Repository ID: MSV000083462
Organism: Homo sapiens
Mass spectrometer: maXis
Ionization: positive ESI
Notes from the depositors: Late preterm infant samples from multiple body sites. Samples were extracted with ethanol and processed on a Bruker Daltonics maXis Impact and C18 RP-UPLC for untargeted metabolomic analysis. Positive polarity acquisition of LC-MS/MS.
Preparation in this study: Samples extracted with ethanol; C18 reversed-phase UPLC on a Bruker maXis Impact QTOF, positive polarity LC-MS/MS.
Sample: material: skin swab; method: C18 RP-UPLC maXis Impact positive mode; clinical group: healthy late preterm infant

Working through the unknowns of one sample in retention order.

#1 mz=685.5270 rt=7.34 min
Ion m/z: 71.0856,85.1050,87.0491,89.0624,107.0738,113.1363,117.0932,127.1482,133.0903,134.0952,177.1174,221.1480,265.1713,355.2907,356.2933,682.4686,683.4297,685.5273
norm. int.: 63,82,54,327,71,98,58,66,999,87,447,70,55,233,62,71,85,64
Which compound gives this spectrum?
Small ions: 127.1482 C9H19+, 71.0856 C5H11+.

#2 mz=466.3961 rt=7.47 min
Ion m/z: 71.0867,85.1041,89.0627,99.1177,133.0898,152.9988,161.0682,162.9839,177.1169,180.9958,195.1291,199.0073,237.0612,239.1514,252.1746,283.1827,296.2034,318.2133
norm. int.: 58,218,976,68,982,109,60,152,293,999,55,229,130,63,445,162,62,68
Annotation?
Small ions: 99.1177 C7H15+, 71.0867 C5H11+.

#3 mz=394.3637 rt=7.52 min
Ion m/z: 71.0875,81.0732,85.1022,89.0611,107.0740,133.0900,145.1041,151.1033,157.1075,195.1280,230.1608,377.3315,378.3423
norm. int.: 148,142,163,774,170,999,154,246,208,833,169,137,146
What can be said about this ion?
Small ions: 89.0611 C4H9O2+, 85.1022 C6H13+, 71.0875 C5H11+.

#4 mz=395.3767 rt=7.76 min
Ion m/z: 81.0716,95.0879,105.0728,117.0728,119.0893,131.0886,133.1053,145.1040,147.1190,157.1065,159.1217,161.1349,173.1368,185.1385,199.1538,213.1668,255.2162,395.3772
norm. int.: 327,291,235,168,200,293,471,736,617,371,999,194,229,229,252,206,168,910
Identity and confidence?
Small ions: 81.0716 C6H9+.

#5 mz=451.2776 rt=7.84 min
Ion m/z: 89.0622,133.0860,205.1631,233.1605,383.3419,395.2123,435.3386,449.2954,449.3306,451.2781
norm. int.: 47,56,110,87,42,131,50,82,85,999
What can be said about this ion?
Ion formula probably C27H40NaO4+. This ion alone may not settle the call.

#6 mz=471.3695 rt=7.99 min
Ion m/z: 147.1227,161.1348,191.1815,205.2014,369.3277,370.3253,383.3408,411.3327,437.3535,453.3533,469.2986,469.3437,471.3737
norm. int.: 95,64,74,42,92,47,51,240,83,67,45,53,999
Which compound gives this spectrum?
Ion formula probably C27H51O6+. A better scan would help confirm this.

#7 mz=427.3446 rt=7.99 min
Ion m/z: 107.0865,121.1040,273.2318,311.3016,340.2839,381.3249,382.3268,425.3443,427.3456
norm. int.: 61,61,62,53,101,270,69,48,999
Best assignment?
Candidate ion formulas, none certain: C26H43N4O+ (70% of fragment height). Small ions: 107.0865 C8H11+.

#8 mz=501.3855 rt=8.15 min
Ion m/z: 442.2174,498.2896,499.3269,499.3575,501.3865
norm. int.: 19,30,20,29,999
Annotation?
Ion formula probably C30H54NaO4+. This ion alone may not settle the call.

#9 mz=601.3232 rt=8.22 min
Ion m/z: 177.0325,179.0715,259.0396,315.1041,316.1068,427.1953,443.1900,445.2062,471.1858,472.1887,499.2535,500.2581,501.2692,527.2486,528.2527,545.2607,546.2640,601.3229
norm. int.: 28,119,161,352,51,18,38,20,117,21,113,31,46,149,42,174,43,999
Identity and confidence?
Candidate ion formulas, none certain: C30H49O12+ (95% of fragment height). Losses from the precursor: C4H8 to 545.2607.

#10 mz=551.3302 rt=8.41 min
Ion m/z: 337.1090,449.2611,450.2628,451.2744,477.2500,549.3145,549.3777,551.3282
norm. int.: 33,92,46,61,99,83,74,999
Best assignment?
Likely formula C33H43FN2O4 ([M+H]+, ion C33H44FN2O4+). A better scan would help confirm this. Confidence 0.70.
Possible structures for C33H43FN2O4 [M+H]+ (probability): Cc1nc2c(cc(C3CCC(C)(C)CC3)n2C)c(-c2cc(F)c3c(c2C)CCCO3)c1C(OC(C)(C)C)C(=O)O 27%; not listed 73%

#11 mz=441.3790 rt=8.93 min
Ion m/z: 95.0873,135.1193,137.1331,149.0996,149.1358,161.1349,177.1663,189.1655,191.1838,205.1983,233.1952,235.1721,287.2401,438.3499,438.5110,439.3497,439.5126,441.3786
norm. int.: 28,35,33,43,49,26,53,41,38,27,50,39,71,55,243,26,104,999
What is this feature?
Small ions: 95.0873 C7H11+.

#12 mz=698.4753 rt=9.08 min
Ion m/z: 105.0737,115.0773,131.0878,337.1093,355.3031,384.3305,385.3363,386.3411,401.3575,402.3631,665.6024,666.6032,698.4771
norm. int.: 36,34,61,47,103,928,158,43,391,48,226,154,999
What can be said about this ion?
Likely formula C38H68NO8P ([M+H]+, ion C38H69NO8P+). A better scan would help confirm this. Confidence 0.73.
Peak formulas, by exact mass: 698.4771: C38H69NO8P+ precursor; 384.3305: C26H42NO+; 355.3031: C25H39O+

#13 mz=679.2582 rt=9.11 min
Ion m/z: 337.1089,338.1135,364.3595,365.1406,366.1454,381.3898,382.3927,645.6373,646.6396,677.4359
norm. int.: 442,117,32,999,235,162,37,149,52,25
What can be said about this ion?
Candidate ion formulas, none certain: C33H43O15+ (62% of fragment height).

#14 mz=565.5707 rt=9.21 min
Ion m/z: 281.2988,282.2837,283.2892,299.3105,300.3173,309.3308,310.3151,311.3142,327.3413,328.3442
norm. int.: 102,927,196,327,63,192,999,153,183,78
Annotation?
The ion is C36H73N2O2+. A better scan would help confirm this. Much of the strong signal is not assigned to this ion.

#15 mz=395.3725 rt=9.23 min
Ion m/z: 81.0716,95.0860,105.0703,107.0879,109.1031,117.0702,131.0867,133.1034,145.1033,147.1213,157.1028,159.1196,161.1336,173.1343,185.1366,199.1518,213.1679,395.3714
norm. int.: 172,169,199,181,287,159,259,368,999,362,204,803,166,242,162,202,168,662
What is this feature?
Ion formula probably C29H47+. A better scan would help confirm this. Confidence 0.83.
Peak formulas, by exact mass: 395.3714: C29H47+ precursor; 173.1343: C13H17+; 161.1336: C12H17+; 157.1028: C12H13+; 145.1033: C11H13+; 131.0867: C10H11+; 117.0702: C9H9+; 109.1031: C8H13+; 105.0703: C8H9+; 95.0860: C7H11+; 81.0716: C6H9+
Possible structures (probability): Ikshusterol, CCC(CCC(C)C1CCC2C3C(O)C=C4CC(O)CCC4(C)C3CCC12C)C(C)C as [M+H-2H2O]+ 13%; Stigmast-4-ene-3,6-diol, CCC(CCC(C)C1CCC2C3CC(O)C4=CC(O)CCC4(C)C3CCC12C)C(C)C as [M+H-2H2O]+ 3%; CCC(CCC(C)C1CCC2C3C=CC4=CC=CCC4(C)C3CCC12C)C(C)C as [M+H]+ 3%; not listed 81%

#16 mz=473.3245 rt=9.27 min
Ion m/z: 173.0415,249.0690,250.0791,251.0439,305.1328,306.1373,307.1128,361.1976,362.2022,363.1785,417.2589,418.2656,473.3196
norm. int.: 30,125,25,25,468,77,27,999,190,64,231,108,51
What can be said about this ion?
Ion formula probably C29H46O3P+. A better scan would help confirm this. Confidence 0.75.
Peak formulas, by exact mass: 473.3196: C29H46O3P+ precursor; 417.2589: C25H38O3P+; 361.1976: C21H30O3P+; 305.1328: C17H22O3P+
Possible structures for C29H45O3P [M+H]+ (probability): CC(C)(C)c1ccc(OP(C)(=O)Oc2ccc(C(C)(C)C)cc2C(C)(C)C)c(C(C)(C)C)c1 18%; bis(2,4-ditert-butylphenyl) methyl phosphite, COP(Oc1ccc(C(C)(C)C)cc1C(C)(C)C)Oc1ccc(C(C)(C)C)cc1C(C)(C)C 10%; Cc1cc(C(C)(C)C)c(OP(O)Oc2ccc(C(C)(C)C)cc2C(C)(C)C)c(C(C)(C)C)c1 8%; not listed 64%

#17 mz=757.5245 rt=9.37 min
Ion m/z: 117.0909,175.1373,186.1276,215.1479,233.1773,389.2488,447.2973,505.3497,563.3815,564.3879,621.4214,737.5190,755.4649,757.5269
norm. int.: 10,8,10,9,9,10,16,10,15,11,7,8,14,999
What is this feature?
Ion formula probably C42H75N2NaO6P+. This ion alone may not settle the call. Confidence 0.87.
Peak formulas, by exact mass: 757.5269: C42H75N2NaO6P+ precursor; 564.3879: C32H55NO5P+; 117.0909: C6H13O2+

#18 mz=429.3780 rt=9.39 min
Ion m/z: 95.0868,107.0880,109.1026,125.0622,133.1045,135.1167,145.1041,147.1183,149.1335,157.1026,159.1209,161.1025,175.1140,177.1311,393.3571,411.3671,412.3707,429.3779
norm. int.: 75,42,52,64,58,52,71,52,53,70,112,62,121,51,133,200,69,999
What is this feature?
[M+H]+ of C29H48O2; a weak lead is CCC(CCC(C)C1CCC2C3C(=O)C=C4CC(O)CCC4(C)C3CCC12C)C(C)C or something close to it. Class: Steroids and steroid derivatives. Confidence 0.51.
Peak formulas, by exact mass: 429.3779: C29H49O2+ precursor; 411.3671: C29H47O+; 175.1140: C12H15O+; 157.1026: C12H13+; 149.1335: C11H17+; 147.1183: C11H15+; 135.1167: C10H15+; 109.1026: C8H13+; 95.0868: C7H11+
Possible structures for C29H48O2 [M+H]+ (probability): CCC(CCC(C)C1CCC2C3C(=O)C=C4CC(O)CCC4(C)C3CCC12C)C(C)C 35%; CCC(CCC(C)C1CCC2C3C(C=O)=C4CC(O)CCC4(C)C3CCC12C)C(C)C 7%; Stigmastane-3,6-dione, CCC(CCC(C)C1CCC2C3CC(=O)C4CC(=O)CCC4(C)C3CCC12C)C(C)C 5%; not listed 53%

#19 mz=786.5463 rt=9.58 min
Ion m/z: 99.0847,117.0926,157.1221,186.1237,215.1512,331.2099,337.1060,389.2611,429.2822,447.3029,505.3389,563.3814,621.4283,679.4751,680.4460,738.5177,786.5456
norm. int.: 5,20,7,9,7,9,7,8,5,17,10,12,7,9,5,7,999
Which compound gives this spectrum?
A weak lead: PC O-36:6, C44H78NO7P, [M+Na]+. This ion alone may not settle the call. Confidence 0.69.
Peak formulas, by exact mass: 786.5456: C44H78NNaO7P+ precursor; 738.5177: C43H74NNaO5P+; 186.1237: C11H17NNa+; 157.1221: C9H17O2+; 117.0926: C6H13O2+

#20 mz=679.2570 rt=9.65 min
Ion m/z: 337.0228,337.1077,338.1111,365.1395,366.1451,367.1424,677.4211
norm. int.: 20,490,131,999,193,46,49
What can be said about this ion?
Candidate ion formulas, none certain: C33H43O15+ (93% of fragment height); C31H44NaO15+ (93% of fragment height).

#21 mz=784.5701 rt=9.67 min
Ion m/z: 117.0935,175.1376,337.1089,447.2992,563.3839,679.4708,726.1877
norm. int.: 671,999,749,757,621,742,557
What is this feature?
Ion formula probably C44H83NO6PS+. A better scan would help confirm this.

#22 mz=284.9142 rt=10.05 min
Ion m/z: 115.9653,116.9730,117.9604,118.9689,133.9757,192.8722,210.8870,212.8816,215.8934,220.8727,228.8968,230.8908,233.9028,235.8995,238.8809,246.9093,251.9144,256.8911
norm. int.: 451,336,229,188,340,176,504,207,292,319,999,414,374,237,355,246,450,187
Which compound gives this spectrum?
Reads as inorganic or metal-containing ion. Confidence 0.80.

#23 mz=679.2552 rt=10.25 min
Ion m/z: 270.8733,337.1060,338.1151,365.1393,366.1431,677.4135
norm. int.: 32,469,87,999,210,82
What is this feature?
Candidate ion formulas, none certain: C40H39O10+ (84% of fragment height).

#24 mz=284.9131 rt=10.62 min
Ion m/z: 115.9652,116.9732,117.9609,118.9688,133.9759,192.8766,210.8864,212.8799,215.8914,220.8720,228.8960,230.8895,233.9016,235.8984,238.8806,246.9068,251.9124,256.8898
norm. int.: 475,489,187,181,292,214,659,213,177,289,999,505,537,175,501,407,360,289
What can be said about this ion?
Reads as inorganic or metal-containing ion. Confidence 0.80.

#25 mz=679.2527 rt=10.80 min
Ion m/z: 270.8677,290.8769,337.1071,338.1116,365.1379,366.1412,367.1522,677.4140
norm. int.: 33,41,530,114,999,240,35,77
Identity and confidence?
Candidate ion formulas, none certain: C40H39O10+ (81% of fragment height).
